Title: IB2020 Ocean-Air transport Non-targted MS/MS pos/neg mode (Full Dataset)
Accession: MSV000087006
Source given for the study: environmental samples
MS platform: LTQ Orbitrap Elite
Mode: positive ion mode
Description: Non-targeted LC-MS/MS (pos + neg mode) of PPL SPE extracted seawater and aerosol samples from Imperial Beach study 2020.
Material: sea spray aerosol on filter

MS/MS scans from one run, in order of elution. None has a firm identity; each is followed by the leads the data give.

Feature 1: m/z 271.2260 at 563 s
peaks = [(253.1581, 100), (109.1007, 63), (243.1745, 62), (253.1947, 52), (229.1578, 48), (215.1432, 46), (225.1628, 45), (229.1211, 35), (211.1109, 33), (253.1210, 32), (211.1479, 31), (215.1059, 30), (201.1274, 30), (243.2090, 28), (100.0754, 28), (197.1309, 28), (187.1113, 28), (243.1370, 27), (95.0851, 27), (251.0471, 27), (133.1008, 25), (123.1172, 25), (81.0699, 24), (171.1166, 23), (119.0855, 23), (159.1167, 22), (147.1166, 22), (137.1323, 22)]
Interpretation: Tentative composition C16H31O3+. This scan alone may not settle the call.

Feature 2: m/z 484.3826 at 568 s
peaks = [(89.0592, 100, "C4H9O2+"), (133.0854, 95, "C6H13O3+"), (177.1114, 25, "C8H17O4+"), (85.1006, 20, "C6H13+"), (71.0851, 12, "C5H11+"), (73.0643, 10, "C4H9O+"), (117.0903, 9, "C6H13O2+"), (327.2004, 7, "C14H31O8+"), (107.0698, 6, "C4H11O3+"), (141.1633, 5, "C10H21+"), (229.2151, 5, "C14H29O2+"), (57.0704, 5, "C4H9+"), (479.9962, 4), (87.0438, 4, "C4H7O2+"), (401.2885, 4), (83.0853, 4), (99.1166, 3), (195.1219, 3), (131.0703, 3), (283.1735, 3), (239.1480, 3), (59.0495, 3), (467.3508, 2)]
Interpretation: [M+NH4]+ of C24H50O8; a weak lead is CCCCCCCCCCOCCOCCOCCOCCOCCOCCOCCO or something close to it. Estimated probability 0.66.
Structure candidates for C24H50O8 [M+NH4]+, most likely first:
  CCCCCCCCCCOCCOCCOCCOCCOCCOCCOCCO (0.66)
  other (0.34)

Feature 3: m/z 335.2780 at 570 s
peaks = [(317.2450, 100), (89.0591, 99), (133.0854, 79), (109.1003, 65, "C8H13+"), (317.2088, 54), (95.0848, 53, "C7H11+"), (123.1161, 42, "C9H15+"), (121.1005, 40, "C9H13+"), (275.1997, 38), (195.1224, 37, "C8H19O5+"), (135.1164, 33, "C10H15+"), (299.2348, 32), (107.0851, 31, "C8H11+"), (317.2807, 31), (71.0851, 31, "C5H11+"), (137.0957, 30, "C9H13O+"), (85.1006, 27, "C6H13+"), (147.1154, 27, "C11H15+"), (175.1470, 24, "C13H19+"), (289.2133, 24), (299.1988, 23), (149.1311, 23, "C11H17+"), (123.0793, 23, "C8H11O+"), (159.1158, 23, "C12H15+"), (149.0946, 22, "C10H13O+"), (135.0793, 22, "C9H11O+"), (163.1466, 22, "C12H19+"), (151.1107, 22, "C10H15O+")]
Interpretation: Ion formula C18H39O5+; adduct and structure open. This scan alone may not settle the call. Estimated probability 0.97.
